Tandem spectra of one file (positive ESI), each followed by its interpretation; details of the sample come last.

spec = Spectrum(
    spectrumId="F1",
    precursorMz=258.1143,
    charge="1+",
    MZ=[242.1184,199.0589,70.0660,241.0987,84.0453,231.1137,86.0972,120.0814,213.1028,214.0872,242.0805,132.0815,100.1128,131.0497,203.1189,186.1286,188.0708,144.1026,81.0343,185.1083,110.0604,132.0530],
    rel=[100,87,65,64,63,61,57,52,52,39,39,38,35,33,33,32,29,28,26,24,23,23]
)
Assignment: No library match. Formula: undetermined. Low-mass fragments fit 132.0815 C9H10N+, 120.0814 C8H10N+, 110.0604 C6H8NO+, 100.1128 C6H14N+, 86.0972 C5H12N+, 84.0453 C4H6NO+, 81.0343 C5H5O+, 70.0660 C4H8N+. Elutes at 494 s.

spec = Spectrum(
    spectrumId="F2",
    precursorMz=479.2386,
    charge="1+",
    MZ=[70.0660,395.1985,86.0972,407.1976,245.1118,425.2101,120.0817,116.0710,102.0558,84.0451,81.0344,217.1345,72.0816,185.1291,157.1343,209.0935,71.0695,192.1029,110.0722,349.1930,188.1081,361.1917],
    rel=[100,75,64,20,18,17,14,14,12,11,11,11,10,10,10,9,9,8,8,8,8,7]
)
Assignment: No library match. Ranked ion formulas (unconfirmed): C24H35N2O8+, score 0.70. Top candidate: [M+H]+ of C24H34N2O8. Assuming C24H35N2O8+: fragment formulas: 425.2101 C24H29N2O5+, 407.1976 C24H27N2O4+, 395.1985 C23H27N2O4+, 361.1917 C23H25N2O2+, 349.1930 C22H25N2O2+, 217.1345 C13H17N2O+, 209.0935 C10H13N2O3+, 192.1029 C11H14NO2+, 188.1081 C12H14NO+, 185.1291 C9H17N2O2+, 157.1343 C8H17N2O+, 120.0817 C8H10N+, 116.0710 C5H10NO2+, 102.0558 C4H8NO2+, 86.0972 C5H12N+, 84.0451 C4H6NO+, 81.0344 C5H5O+, 72.0816 C4H10N+, 70.0660 C4H8N+. Losses from the precursor: 3 H2O to 425.2101. Elutes at 494 s.

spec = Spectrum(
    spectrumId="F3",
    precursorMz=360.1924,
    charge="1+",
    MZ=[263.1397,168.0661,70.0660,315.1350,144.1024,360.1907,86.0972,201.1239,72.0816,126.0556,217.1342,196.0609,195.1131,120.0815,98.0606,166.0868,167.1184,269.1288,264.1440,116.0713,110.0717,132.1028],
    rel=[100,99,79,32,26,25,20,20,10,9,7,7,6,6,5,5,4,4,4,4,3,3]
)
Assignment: [M+H]+ of C19H25N3O4; a weak lead is Pro-Pro-Phe, O=C(O)C(Cc1ccccc1)NC(=O)C1CCCN1C(=O)C1CCCN1 or something close to it. Class: Polypeptides. (p = 0.52). Elutes at 494 s.
Ranked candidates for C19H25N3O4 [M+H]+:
0.20 Pro-Pro-Phe, O=C(O)C(Cc1ccccc1)NC(=O)C1CCCN1C(=O)C1CCCN1
0.80 not listed
Peaks:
70.0660 C4H8N+
72.0816 C4H10N+
86.0972 C5H12N+
98.0606 C5H8NO+
120.0815 C8H10N+
126.0556 C6H8NO2+
144.1024 C7H14NO2+
166.0868 C9H12NO2+
167.1184 C9H15N2O+
168.0661 C8H10NO3+
195.1131 C10H15N2O2+
196.0609 C9H10NO4+
201.1239 C9H17N2O3+
217.1342 C13H17N2O+
263.1397 C14H19N2O3+
315.1350 C17H19N2O4+
360.1907 C19H26N3O4+ (precursor)

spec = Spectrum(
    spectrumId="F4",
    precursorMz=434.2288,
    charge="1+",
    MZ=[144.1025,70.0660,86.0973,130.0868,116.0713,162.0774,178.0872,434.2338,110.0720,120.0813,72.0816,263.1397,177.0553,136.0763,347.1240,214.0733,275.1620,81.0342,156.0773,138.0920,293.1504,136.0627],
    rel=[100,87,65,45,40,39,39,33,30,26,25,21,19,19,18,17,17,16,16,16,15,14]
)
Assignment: Ion C22H32N3O6+, likely [M+H]+ of C22H31N3O6; structure open. This scan alone may not settle the call. (p = 0.80). Elutes at 494 s.
Peaks:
70.0660 C4H8N+
72.0816 C4H10N+
81.0342 C5H5O+
86.0973 C5H12N+
110.0720 C5H8N3+
116.0713 C5H10NO2+
120.0813 C8H10N+
130.0868 C6H12NO2+
136.0627 C7H8N2O+•
136.0763 C8H10NO+
138.0920 C8H12NO+
144.1025 C7H14NO2+
156.0773 C6H10N3O2+
162.0774 C6H12NO4+
177.0553 C10H9O3+
178.0872 C10H12NO2+
263.1397 C14H19N2O3+
275.1620 C12H23N2O5+
293.1504 C15H21N2O4+
347.1240 C17H19N2O6+
434.2338 C22H32N3O6+ (precursor)

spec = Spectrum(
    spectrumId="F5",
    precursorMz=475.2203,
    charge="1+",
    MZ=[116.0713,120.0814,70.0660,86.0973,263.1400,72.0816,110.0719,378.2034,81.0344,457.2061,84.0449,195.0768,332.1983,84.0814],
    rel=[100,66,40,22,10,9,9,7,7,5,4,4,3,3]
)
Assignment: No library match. Formula: undetermined. Low-mass fragments fit 120.0814 C8H10N+, 116.0713 C5H10NO2+, 110.0719 C5H8N3+, 86.0973 C5H12N+, 81.0344 C5H5O+, 72.0816 C4H10N+, 70.0660 C4H8N+. Elutes at 492 s.

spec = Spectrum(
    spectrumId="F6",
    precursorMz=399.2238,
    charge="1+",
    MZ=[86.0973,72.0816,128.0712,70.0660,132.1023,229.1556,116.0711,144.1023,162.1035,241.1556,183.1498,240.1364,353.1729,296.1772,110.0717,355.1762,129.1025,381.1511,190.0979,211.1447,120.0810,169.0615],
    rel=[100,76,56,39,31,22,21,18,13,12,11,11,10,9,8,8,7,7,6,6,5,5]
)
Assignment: Ion C18H31N4O6+, likely [M+H]+ of C18H30N4O6; structure open. (p = 0.84). Elutes at 493 s.
Peaks:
70.0660 C4H8N+
72.0816 C4H10N+
86.0973 C5H12N+
110.0717 C5H8N3+
116.0711 C5H10NO2+
120.0810 C8H10N+
128.0712 C6H10NO2+
129.1025 C6H13N2O+
132.1023 C6H14NO2+
144.1023 C7H14NO2+
162.1035 C9H12N3+
169.0615 C7H9N2O3+
183.1498 C10H19N2O+
190.0979 C10H12N3O+
211.1447 C11H19N2O2+
229.1556 C11H21N2O3+
240.1364 C13H20O4+•
241.1556 C12H21N2O3+
353.1729 C17H25N2O6+

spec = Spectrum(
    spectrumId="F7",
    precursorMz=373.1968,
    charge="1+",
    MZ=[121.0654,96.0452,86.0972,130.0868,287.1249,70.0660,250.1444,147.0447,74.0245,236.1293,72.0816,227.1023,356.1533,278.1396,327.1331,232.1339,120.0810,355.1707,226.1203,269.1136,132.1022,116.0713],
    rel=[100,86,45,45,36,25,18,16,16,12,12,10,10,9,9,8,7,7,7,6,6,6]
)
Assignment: Ion formula probably C17H29N2O7+. This scan alone may not settle the call. (p = 0.70). Elutes at 493 s.
Peaks:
70.0660 C4H8N+
72.0816 C4H10N+
74.0245 C2H4NO2+
86.0972 C5H12N+
96.0452 C5H6NO+
116.0713 C5H10NO2+
120.0810 C8H10N+
121.0654 C8H9O+
130.0868 C6H12NO2+
132.1022 C6H14NO2+
147.0447 C9H7O2+
232.1339 C14H18NO2+
236.1293 C13H18NO3+
250.1444 C14H20NO3+
269.1136 C12H17N2O5+
278.1396 C15H20NO4+
287.1249 C12H19N2O6+

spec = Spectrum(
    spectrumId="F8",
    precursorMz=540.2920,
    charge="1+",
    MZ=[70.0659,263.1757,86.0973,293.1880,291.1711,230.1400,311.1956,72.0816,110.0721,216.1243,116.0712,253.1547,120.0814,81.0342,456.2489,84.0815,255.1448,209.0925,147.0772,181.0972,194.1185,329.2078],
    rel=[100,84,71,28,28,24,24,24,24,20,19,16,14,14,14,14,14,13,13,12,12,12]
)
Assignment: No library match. Ranked ion formulas (unconfirmed): C26H42N3O9+, score 0.19. Low-mass fragments fit 147.0772 C5H11N2O3+, 120.0814 C8H10N+, 116.0712 C5H10NO2+, 110.0721 C5H8N3+, 86.0973 C5H12N+, 84.0815 C5H10N+, 81.0342 C5H5O+, 72.0816 C4H10N+, 70.0659 C4H8N+. Elutes at 494 s.

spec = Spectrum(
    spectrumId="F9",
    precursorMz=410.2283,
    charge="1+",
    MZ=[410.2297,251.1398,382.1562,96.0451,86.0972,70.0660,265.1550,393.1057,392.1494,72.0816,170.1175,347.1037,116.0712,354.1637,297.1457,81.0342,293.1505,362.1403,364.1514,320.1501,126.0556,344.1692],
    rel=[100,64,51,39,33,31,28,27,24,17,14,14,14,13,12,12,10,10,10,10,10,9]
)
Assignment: Ion C20H32N3O6+, likely [M+H]+ of C20H31N3O6; structure open. This scan alone may not settle the call. (p = 0.78). Elutes at 493 s.
Peaks:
70.0660 C4H8N+
72.0816 C4H10N+
81.0342 C5H5O+
86.0972 C5H12N+
96.0451 C5H6NO+
116.0712 C5H10NO2+
126.0556 C6H8NO2+
170.1175 C9H16NO2+
251.1398 C13H19N2O3+
265.1550 C14H21N2O3+
293.1505 C15H21N2O4+
297.1457 C14H21N2O5+
320.1501 C17H22NO5+
410.2297 C20H32N3O6+ (precursor)

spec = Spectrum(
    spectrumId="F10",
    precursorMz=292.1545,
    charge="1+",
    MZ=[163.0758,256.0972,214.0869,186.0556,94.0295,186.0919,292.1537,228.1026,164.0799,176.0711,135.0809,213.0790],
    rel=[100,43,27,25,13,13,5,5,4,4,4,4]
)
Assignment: Ion formula probably C16H22NO4+. (p = 0.84). Elutes at 493 s.
Peaks:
94.0295 C5H4NO+
163.0758 C10H11O2+
186.0919 C12H12NO+
214.0869 C13H12NO2+
228.1026 C14H14NO2+
292.1537 C16H22NO4+ (precursor)

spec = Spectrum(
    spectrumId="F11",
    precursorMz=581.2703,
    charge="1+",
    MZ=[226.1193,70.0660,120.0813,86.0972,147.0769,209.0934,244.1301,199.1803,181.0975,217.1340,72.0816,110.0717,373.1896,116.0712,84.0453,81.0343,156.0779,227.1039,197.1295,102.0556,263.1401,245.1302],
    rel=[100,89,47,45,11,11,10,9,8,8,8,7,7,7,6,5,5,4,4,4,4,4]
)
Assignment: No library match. Formula: undetermined. Low-mass fragments fit 147.0769 C5H11N2O3+, 120.0813 C8H10N+, 116.0712 C5H10NO2+, 110.0717 C5H8N3+, 86.0972 C5H12N+, 84.0453 C4H6NO+, 81.0343 C5H5O+, 72.0816 C4H10N+, 70.0660 C4H8N+. Elutes at 493 s.

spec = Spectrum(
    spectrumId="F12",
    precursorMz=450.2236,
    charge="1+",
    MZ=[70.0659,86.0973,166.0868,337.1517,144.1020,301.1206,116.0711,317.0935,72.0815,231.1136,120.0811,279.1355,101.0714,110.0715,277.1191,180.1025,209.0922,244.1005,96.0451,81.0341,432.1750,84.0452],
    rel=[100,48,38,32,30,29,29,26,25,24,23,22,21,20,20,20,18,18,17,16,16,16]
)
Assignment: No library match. Ranked ion formulas (unconfirmed): C22H32N3O7+, score 0.28. Low-mass fragments fit 120.0811 C8H10N+, 116.0711 C5H10NO2+, 110.0715 C5H8N3+, 101.0714 C4H9N2O+, 96.0451 C5H6NO+, 86.0973 C5H12N+, 84.0452 C4H6NO+, 81.0341 C5H5O+, 72.0815 C4H10N+, 70.0659 C4H8N+. Elutes at 493 s.

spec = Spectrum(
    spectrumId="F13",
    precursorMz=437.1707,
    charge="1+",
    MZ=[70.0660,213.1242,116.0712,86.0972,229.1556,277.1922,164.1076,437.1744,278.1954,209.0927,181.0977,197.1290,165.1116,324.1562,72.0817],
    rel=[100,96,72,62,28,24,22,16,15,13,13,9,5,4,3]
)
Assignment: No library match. Formula: undetermined. Low-mass fragments fit 164.1076 C10H14NO+, 116.0712 C5H10NO2+, 86.0972 C5H12N+, 70.0660 C4H8N+. Elutes at 494 s.

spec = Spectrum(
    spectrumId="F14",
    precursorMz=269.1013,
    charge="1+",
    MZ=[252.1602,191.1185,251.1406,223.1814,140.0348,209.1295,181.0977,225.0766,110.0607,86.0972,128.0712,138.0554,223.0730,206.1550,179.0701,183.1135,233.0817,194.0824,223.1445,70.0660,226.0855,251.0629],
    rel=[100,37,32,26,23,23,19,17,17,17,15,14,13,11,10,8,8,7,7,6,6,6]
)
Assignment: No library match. Formula: undetermined. Low-mass fragments fit 138.0554 C7H8NO2+, 128.0712 C6H10NO2+, 110.0607 C6H8NO+, 86.0972 C5H12N+, 70.0660 C4H8N+. Elutes at 493 s.

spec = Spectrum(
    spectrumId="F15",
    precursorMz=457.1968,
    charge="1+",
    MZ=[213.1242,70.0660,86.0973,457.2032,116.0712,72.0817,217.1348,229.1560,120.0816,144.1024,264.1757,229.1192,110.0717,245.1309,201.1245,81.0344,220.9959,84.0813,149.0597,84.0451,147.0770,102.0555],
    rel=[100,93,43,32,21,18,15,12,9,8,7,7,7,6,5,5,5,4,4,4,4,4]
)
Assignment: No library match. Ranked ion formulas (unconfirmed): C24H29N2O7+, score 0.74. Top candidate: [M+H]+ of C24H28N2O7. Assuming C24H29N2O7+: fragments: 264.1757 C19H22N+, 229.1560 C11H21N2O3+, 229.1192 C10H17N2O4+, 217.1348 C13H17N2O+, 213.1242 C10H17N2O3+, 201.1245 C9H17N2O3+, 149.0597 C9H9O2+, 144.1024 C7H14NO2+, 120.0816 C8H10N+, 116.0712 C5H10NO2+, 86.0973 C5H12N+, 84.0813 C5H10N+, 81.0344 C5H5O+, 72.0817 C4H10N+, 70.0660 C4H8N+. Elutes at 494 s.

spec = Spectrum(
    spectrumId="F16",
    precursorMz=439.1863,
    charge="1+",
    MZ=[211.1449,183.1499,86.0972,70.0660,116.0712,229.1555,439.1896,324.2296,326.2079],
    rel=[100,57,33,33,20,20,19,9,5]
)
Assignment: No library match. Ranked ion formulas (unconfirmed): C24H27N2O6+, score 0.85. Top candidate: [M+H]+ of C24H26N2O6. Assuming C24H27N2O6+: fragments: 211.1449 C11H19N2O2+, 183.1499 C10H19N2O+, 116.0712 C5H10NO2+, 86.0972 C5H12N+, 70.0660 C4H8N+. Elutes at 493 s.

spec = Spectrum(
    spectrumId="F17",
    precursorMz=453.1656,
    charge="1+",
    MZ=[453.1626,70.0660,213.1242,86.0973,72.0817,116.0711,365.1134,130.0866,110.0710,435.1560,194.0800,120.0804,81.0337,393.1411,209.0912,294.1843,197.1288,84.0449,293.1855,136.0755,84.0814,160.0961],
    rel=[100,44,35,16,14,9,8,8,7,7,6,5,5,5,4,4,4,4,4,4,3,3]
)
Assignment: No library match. Formula: undetermined. Losses from the precursor: H2O to 435.1560. Low-mass fragments fit 130.0866 C6H12NO2+, 116.0711 C5H10NO2+, 86.0973 C5H12N+, 84.0814 C5H10N+, 84.0449 C4H6NO+, 81.0337 C5H5O+, 72.0817 C4H10N+, 70.0660 C4H8N+. Elutes at 493 s.

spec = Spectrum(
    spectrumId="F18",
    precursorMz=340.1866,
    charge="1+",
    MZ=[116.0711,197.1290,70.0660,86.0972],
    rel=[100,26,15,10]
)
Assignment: [M+H]+ of C16H25N3O5; a weak lead is CCC(C)C(NC(=O)C1CCC(=O)N1)C(=O)N1CCCC1C(=O)O or something close to it. (p = 0.60). Elutes at 494 s.
Ranked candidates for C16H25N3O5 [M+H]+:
0.60 CCC(C)C(NC(=O)C1CCC(=O)N1)C(=O)N1CCCC1C(=O)O
0.11 CC(C)CC(NC(=O)C1CCC(=O)N1)C(=O)N1CCCC1C(=O)O
0.29 not listed
Peaks:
70.0660 C4H8N+
86.0972 C5H12N+
116.0711 C5H10NO2+
197.1290 C10H17N2O2+

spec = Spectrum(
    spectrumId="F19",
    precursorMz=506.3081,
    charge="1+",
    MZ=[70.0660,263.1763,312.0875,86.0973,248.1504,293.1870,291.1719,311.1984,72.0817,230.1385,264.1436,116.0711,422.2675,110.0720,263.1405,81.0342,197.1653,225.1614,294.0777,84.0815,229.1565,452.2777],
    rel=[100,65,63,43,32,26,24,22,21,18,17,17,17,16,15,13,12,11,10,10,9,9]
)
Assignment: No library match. Formula: undetermined. Low-mass fragments fit 116.0711 C5H10NO2+, 110.0720 C5H8N3+, 86.0973 C5H12N+, 84.0815 C5H10N+, 81.0342 C5H5O+, 72.0817 C4H10N+, 70.0660 C4H8N+. Elutes at 492 s.

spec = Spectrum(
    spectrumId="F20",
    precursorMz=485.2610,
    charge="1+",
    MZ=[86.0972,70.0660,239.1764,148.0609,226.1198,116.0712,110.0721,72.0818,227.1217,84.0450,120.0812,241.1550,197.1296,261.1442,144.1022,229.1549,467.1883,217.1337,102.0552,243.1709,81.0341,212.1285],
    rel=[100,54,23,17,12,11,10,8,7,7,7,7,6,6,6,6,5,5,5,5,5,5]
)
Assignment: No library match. Formula: undetermined. Low-mass fragments fit 120.0812 C8H10N+, 116.0712 C5H10NO2+, 102.0552 C4H8NO2+, 86.0972 C5H12N+, 84.0450 C4H6NO+, 70.0660 C4H8N+. Elutes at 493 s.

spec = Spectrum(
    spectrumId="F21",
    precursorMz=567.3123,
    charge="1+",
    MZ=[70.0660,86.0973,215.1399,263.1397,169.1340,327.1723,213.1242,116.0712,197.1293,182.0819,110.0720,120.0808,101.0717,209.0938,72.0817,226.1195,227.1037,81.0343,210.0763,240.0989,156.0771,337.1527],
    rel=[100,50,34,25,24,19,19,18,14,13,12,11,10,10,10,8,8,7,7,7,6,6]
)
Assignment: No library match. Formula: undetermined. Low-mass fragments fit 156.0771 C6H10N3O2+, 120.0808 C8H10N+, 116.0712 C5H10NO2+, 110.0720 C5H8N3+, 101.0717 C4H9N2O+, 86.0973 C5H12N+, 81.0343 C5H5O+, 72.0817 C4H10N+, 70.0660 C4H8N+. Elutes at 494 s.

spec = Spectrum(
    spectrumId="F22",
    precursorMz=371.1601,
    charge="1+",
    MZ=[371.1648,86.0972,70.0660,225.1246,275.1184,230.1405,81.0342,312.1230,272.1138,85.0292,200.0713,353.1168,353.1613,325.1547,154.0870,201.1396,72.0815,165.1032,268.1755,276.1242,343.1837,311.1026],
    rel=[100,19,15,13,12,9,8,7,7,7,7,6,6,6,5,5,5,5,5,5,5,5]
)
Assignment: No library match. Ranked ion formulas (unconfirmed): C20H23N2O5+, score 0.88. Top candidate: [M+H]+ of C20H22N2O5. Assuming C20H23N2O5+: fragments: 275.1184 C18H15N2O+, 225.1246 C11H17N2O3+, 201.1396 C13H17N2+, 200.0713 C12H10NO2+, 165.1032 C9H13N2O+, 154.0870 C8H12NO2+, 86.0972 C5H12N+, 85.0292 C4H5O2+, 81.0342 C5H5O+, 72.0815 C4H10N+, 70.0660 C4H8N+. Elutes at 493 s.

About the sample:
Source given for the study: cereal vinegar sediment (food)
Acquired on: Q Exactive HF-X
Method: positive mode, HSS T3, Q Exactive HF-X
Material: cereal vinegar sediment
Extract: 80% methanol
Title: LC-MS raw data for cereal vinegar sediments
